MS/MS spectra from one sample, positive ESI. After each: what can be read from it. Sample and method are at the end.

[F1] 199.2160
strong (>30%): 69.070 [C5H9+] 111.117 [C8H15+ loss of C4H12N2] 199.216 [C12H27N2+ (precursor)]
medium (5-30%): 55.055 [C4H7+] 69.034 74.097 [C4H12N+] 83.086 [C6H11+] 147.065 181.049 181.085
Result: Tentative composition C12H27N2+. The call may need more than this one scan. (p = 0.77). RT = 407 s

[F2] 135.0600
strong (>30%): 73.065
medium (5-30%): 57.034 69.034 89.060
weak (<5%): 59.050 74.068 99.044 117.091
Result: Small ions: 73.065 C4H9O+. No formula scored well. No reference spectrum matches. RT = 409 s

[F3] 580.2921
strong (>30%): 70.066 [C4H8N+] 84.081 [C5H10N+] 140.071 [C7H10NO2+] 185.092 [C8H13N2O3+] 207.076 [C10H11N2O3+] 259.164 294.144 [C14H20N3O4+] 322.139 [C15H20N3O5+] 324.153 433.207 [C21H29N4O6+]
Result: C27H42N5O9+; most likely C27H41N5O9 as [M+H]+. No structure assigned. (p = 0.90). RT = 410 s

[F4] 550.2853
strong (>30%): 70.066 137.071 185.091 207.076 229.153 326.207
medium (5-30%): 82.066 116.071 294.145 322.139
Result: Small ions: 137.071 C7H9N2O+, 116.071 C5H10NO2+, 82.066 C5H8N+, 70.066 C4H8N+. Possible markers: 70.066 (proline immonium). Candidate ion formulas, none certain: C26H40N5O8+ 0.08. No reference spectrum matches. RT = 413 s

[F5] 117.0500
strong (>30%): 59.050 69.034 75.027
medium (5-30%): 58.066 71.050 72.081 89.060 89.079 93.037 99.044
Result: Small ions: 58.066 C3H8N+. No formula scored well. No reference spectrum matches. RT = 414 s

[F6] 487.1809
strong (>30%): 129.091 [C7H13O2+] 283.143 [C17H19N2O2+] 329.148 [C15H23NO7+•] 396.153 [C21H22N3O5+ loss of C2H5NO3] 397.138 [C21H21N2O6+ loss of C2H6N2O2]
medium (5-30%): 111.081 [C7H11O+] 293.128 [C18H17N2O2+] 351.133 [C20H19N2O4+] 398.142 442.160 [C22H24N3O7+ loss of CH3NO]
Result: Tentative composition C23H27N4O8+. (p = 0.56). RT = 417 s.
Possible structures for C23H26N4O8 [M+H]+ (probability): 0.31 COc1ccc2cc1Oc1cccc(c1)CC(C(=O)O)NC(=O)C(C(O)C(N)=O)NC(=O)C(N)C2 | 0.18 COc1ccc2cc1Oc1ccc(cc1)CC(C(=O)O)NC(=O)C(C(O)C(N)=O)NC(=O)C(N)C2 | 0.51 something else

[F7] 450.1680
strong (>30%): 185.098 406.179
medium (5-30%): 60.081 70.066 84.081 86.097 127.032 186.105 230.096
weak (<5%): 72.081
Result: Mass differences fit CO2 to 406.179. Candidate ion formulas, none certain: C21H28N3O6S+ 0.72. If right, neutral C21H27N3O6S, [M+H]+. If C21H28N3O6S+: fragment formulas: 406.179 C20H28N3O4S+, 186.105 C8H16N3S+, 127.032 C5H7N2S+, 86.097 C5H12N+, 84.081 C5H10N+, 72.081 C4H10N+, 70.066 C4H8N+, 60.081 C3H10N+. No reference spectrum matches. RT = 421 s

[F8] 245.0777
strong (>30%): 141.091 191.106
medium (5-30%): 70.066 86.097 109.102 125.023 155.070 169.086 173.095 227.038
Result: Small ions: 155.070 C8H11O3+, 125.023 C6H5O3+, 109.102 C8H13+, 86.097 C5H12N+. Possible markers: 86.097 (leucine or isoleucine immonium). No formula scored well. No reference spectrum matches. RT = 423 s

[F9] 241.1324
strong (>30%): 133.065 [C9H9O+] 171.081 [C12H11O+ loss of C3H6N2] 184.112 [C13H14N+ loss of C2H3NO] 196.111 [C14H14N+ loss of CH3NO] 223.121
medium (5-30%): 59.050 [C3H7O+] 103.076 185.071 [C11H9N2O+ loss of C4H8] 199.086 [C12H11N2O+ loss of C3H6] 224.107 [C15H14NO+ loss of NH3]
Result: C15H17N2O+; most likely C15H16N2O as [M+H]+. No structure assigned. (p = 0.82). RT = 425 s

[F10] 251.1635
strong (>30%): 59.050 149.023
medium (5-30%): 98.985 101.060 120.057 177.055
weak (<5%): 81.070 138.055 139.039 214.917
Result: C15H23O3+; most likely C15H22O3 as [M+H]+. No structure assigned. Some main peaks are unassigned, so the spectrum may be mixed. RT = 427 s

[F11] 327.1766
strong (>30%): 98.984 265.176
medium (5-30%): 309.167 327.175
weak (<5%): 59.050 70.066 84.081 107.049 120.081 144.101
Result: Candidate ion formulas, none certain: C15H28NaO6+ 0.08. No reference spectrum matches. RT = 429 s

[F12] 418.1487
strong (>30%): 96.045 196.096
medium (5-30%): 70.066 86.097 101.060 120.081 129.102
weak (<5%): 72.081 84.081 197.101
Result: Small ions: 129.102 C6H13N2O+, 120.081 C8H10N+, 101.060 C5H9O2+, 96.045 C5H6NO+, 86.097 C5H12N+, 70.066 C4H8N+. No formula scored well. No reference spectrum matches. RT = 430 s

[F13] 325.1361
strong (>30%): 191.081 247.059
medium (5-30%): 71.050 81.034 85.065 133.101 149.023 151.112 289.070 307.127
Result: Mass differences fit H2O to 307.127. Small ions: 133.101 C10H13+, 85.065 C5H9O+, 81.034 C5H5O+, 71.050 C4H7O+. No formula scored well. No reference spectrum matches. RT = 433 s

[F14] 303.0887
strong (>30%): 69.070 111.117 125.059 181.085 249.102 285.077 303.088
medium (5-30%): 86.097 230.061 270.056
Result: Composition C16H16ClN2O2+; not identified further. A better scan would help confirm this. RT = 435 s

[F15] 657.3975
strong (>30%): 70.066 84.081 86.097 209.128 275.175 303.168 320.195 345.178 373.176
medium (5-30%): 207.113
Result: Small ions: 86.097 C5H12N+, 84.081 C5H10N+, 70.066 C4H8N+. Possible markers: 86.097 (leucine or isoleucine immonium), 84.081 (lysine or pipecolate immonium), 70.066 (proline immonium). No formula scored well. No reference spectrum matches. RT = 435 s

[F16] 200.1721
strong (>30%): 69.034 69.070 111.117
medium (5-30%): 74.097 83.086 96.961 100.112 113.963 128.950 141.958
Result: Composition C12H23O2+; not identified further. What was isolated is the M+1 isotope of that ion. RT = 438 s

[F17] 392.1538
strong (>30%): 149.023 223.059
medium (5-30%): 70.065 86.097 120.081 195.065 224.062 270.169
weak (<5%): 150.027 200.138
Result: Small ions: 120.081 C8H10N+, 86.097 C5H12N+, 70.065 C4H8N+. No formula scored well. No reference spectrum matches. RT = 440 s

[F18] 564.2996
strong (>30%): 70.066 [C4H8N+] 84.081 [C5H10N+] 137.070 [C7H9N2O+] 185.092 [C8H13N2O3+] 207.076 [C10H11N2O3+] 243.169 [C12H23N2O3+] 294.143 322.138 [C15H20N3O5+] 324.153 433.208 [C21H29N4O6+]
Result: [M+H]+ of C27H41N5O8; a weak lead is CCC(C)C1NC(=O)C2CCCCN2C(=O)C2CCCN2C(=O)CC(C(=O)O)NC(=O)C2CC(CCN2)OC1=O or something close to it. (p = 0.51). RT = 440 s.
Possible structures for C27H41N5O8 [M+H]+ (probability): 0.23 CCC(C)C1NC(=O)C2CCCCN2C(=O)C2CCCN2C(=O)CC(C(=O)O)NC(=O)C2CC(CCN2)OC1=O | 0.77 something else

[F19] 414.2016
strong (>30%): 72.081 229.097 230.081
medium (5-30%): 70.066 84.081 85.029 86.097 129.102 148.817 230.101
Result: Small ions: 129.102 C6H13N2O+, 86.097 C5H12N+, 85.029 C4H5O2+, 84.081 C5H10N+, 72.081 C4H10N+, 70.066 C4H8N+. Possible markers: 86.097 (leucine or isoleucine immonium), 70.066 (proline immonium). No formula scored well. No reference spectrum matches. RT = 441 s

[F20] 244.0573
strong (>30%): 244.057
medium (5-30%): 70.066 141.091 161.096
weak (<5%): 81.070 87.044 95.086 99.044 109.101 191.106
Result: Composition C11H11NNaO4+; not identified further. Another ion of the same compound would help confirm this. RT = 442 s

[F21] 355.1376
strong (>30%): 203.070 [C12H11O3+]
medium (5-30%): 185.060 [C12H9O2+] 204.074
weak (<5%): 70.066 175.075 249.185
Result: Tentative composition C17H23O8+. (p = 0.90). RT = 442 s

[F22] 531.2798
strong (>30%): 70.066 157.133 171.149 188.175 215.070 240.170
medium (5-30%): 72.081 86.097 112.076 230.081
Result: Small ions: 171.149 C9H19N2O+, 112.076 C6H10NO+, 86.097 C5H12N+, 72.081 C4H10N+, 70.066 C4H8N+. Possible markers: 70.066 (proline immonium). No formula scored well. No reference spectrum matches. RT = 442 s

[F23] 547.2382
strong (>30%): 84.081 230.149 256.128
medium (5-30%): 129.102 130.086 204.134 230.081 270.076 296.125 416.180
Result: Small ions: 130.086 C6H12NO2+, 84.081 C5H10N+. Possible markers: 84.081 (lysine or pipecolate immonium). Candidate ion formulas, none certain: C26H35N4O9+ 0.08. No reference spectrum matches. RT = 442 s

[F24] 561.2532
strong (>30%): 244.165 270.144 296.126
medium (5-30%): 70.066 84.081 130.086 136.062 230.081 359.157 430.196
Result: Small ions: 136.062 C5H6N5+, 84.081 C5H10N+, 70.066 C4H8N+. Possible markers: 84.081 (lysine or pipecolate immonium), 70.066 (proline immonium). No formula scored well. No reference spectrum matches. RT = 445 s

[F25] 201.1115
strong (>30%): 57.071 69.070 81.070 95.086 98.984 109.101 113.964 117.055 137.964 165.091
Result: Mass differences fit 2 H2O to 165.091, C5H8O4 to 69.070. Small ions: 117.055 C5H9O3+, 109.101 C8H13+, 95.086 C7H11+, 81.070 C6H9+, 69.070 C5H9+. No formula scored well. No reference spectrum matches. RT = 446 s

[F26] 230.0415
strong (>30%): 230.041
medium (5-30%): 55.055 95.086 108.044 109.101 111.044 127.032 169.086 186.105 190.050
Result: Composition C10H9NNaO4+; not identified further. Another ion of the same compound would help confirm this. RT = 447 s

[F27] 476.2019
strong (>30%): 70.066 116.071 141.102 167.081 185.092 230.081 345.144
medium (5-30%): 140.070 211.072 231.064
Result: Small ions: 140.070 C7H10NO2+, 116.071 C5H10NO2+, 70.066 C4H8N+. Possible markers: 70.066 (proline immonium). No formula scored well. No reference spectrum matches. RT = 448 s

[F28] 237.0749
strong (>30%): 237.075 [C12H13O5+ (precursor)]
medium (5-30%): 57.070 [C4H9+] 117.054 [C5H9O3+] 159.065 165.091 [C10H13O2+ loss of C2O3] 201.112
weak (<5%): 149.022 [C8H5O3+ loss of C4H8O2] 167.069 [C9H11O3+ loss of C3H2O2] 191.071 [C11H11O3+ loss of CH2O2] 219.101
Result: C12H13O5+; most likely C12H12O5 as [M+H]+. No structure assigned. (p = 0.85). RT = 449 s.
Possible structures for C12H12O5 [M+H]+ (probability): 0.17 Radicinin, CC=Cc1cc2c(c(=O)o1)C(=O)C(O)C(C)O2 | 0.03 CC=Cc1cc2c(c(=O)o1)C(=O)C(O)(CC)O2 | 0.80 something else

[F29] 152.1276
strong (>30%): 69.034 [C4H5O+ loss of C2H13NO2] 73.065 [C4H9O+ from *CCOCC] 89.060 [C4H9O2+ loss of C2H9NO] 135.101 [C6H15O3+ loss of NH3]
medium (5-30%): 57.034 [C3H5O+ loss of C3H13NO2] 59.050 [C3H7O+ loss of C3H11NO2] 74.068 99.044 117.091 [C6H13O2+ loss of H2O + NH3]
weak (<5%): 107.086
Result: Likely 2-(2-Ethoxyethoxy)ethanol, CCOCCOCCO (C6H14O3, [M+NH4]+). (p = 0.77). RT = 449 s.
Possible structures for C6H14O3 [M+NH4]+ (probability): 0.77 2-(2-Ethoxyethoxy)ethanol, CCOCCOCCO | 0.23 something else

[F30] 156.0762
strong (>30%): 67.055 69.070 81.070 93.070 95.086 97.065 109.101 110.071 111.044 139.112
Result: Mass differences fit CH2O2 to 110.071. Small ions: 111.044 C6H7O2+, 110.071 C5H8N3+. Possible markers: 110.071 (histidine immonium). No formula scored well. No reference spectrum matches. RT = 452 s

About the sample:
Organisms in the study include: Bacteria, Fungi
Instrument: Q Exactive Plus
Preparation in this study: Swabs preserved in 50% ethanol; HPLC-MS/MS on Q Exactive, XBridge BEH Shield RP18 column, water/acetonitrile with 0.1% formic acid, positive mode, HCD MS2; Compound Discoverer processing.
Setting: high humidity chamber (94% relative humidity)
Material: building material coupon swab
Data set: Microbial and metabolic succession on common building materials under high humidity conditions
